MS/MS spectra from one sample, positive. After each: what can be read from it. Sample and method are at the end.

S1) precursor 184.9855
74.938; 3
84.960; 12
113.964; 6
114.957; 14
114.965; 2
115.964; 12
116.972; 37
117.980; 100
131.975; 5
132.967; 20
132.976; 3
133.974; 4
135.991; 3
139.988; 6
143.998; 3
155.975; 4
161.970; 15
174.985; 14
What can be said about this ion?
Likely inorganic or metal-containing ion. Retention time: 4.8 min.

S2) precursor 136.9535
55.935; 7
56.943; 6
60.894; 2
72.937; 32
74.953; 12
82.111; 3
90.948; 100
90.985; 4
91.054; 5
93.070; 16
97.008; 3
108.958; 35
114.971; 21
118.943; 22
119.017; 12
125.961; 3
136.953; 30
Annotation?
Likely inorganic or metal-containing ion. Retention time: 4.8 min.

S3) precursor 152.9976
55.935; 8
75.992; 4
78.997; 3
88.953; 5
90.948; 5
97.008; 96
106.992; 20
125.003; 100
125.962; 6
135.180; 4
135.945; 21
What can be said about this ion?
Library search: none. Formula: undetermined. Precursor loses CO to 125.003, CH2O2 to 106.992. Retention time: 4.8 min.

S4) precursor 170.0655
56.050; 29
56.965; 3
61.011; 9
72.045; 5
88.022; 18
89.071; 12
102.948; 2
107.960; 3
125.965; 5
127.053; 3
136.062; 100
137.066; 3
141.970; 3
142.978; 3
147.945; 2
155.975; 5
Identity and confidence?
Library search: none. Formula: undetermined. Retention time: 4.8 min.

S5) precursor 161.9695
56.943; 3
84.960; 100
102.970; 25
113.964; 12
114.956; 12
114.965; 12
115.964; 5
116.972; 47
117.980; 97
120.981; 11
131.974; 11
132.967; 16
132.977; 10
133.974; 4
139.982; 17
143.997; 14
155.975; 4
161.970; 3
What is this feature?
Likely inorganic or metal-containing ion. Retention time: 4.9 min.

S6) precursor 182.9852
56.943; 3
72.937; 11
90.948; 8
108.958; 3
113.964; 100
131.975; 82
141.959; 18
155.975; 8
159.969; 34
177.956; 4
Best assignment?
Likely inorganic or metal-containing ion. Retention time: 4.9 min.

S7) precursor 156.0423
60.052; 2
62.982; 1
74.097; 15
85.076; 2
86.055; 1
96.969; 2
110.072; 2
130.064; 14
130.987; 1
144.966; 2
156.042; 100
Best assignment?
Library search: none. Formula: undetermined. Precursor loses C3H9N to 96.969. Retention time: 4.9 min.

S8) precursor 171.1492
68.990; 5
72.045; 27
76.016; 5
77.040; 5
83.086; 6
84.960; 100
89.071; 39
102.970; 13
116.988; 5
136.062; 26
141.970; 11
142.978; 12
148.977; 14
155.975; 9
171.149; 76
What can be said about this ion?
C9H19N2O+; most likely C9H18N2O as [M+H]+. No structure assigned. Some main peaks are unassigned, so the spectrum may be mixed. Retention time: 4.9 min.

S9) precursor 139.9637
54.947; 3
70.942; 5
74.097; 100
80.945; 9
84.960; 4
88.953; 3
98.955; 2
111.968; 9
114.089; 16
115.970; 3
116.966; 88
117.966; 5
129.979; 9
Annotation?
Likely inorganic or metal-containing ion. Retention time: 5.0 min.

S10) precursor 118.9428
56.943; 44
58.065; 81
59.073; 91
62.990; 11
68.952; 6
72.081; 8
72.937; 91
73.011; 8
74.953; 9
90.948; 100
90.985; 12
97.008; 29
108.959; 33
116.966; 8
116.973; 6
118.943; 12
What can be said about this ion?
Reads as iron adduct ion (FeCH3O3+). Retention time: 5.0 min.

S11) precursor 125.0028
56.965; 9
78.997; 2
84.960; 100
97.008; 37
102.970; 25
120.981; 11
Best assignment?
Likely inorganic or metal-containing ion. Retention time: 5.0 min.

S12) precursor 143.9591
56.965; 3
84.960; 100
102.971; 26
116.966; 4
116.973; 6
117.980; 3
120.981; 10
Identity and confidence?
Likely inorganic or metal-containing ion. Retention time: 5.0 min.

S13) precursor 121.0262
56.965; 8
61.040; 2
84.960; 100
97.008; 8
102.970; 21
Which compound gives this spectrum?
Likely inorganic or metal-containing ion. Retention time: 5.0 min.

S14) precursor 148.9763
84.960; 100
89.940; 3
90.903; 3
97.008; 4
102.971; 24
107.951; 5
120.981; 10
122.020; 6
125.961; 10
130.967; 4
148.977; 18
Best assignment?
Likely inorganic or metal-containing ion. Retention time: 5.1 min.

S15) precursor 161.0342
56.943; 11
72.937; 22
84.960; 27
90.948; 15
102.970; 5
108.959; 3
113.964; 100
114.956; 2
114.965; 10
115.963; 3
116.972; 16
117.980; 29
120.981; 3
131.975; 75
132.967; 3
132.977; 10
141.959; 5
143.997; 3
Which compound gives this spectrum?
Likely inorganic or metal-containing ion. Retention time: 5.1 min.

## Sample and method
Method: positive mode, data-dependent MS2, Q Exactive
Run type: pooled QC
Study: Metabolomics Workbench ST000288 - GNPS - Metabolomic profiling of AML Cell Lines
Keywords: Metabolomics Workbench, ST000288, In vitro study
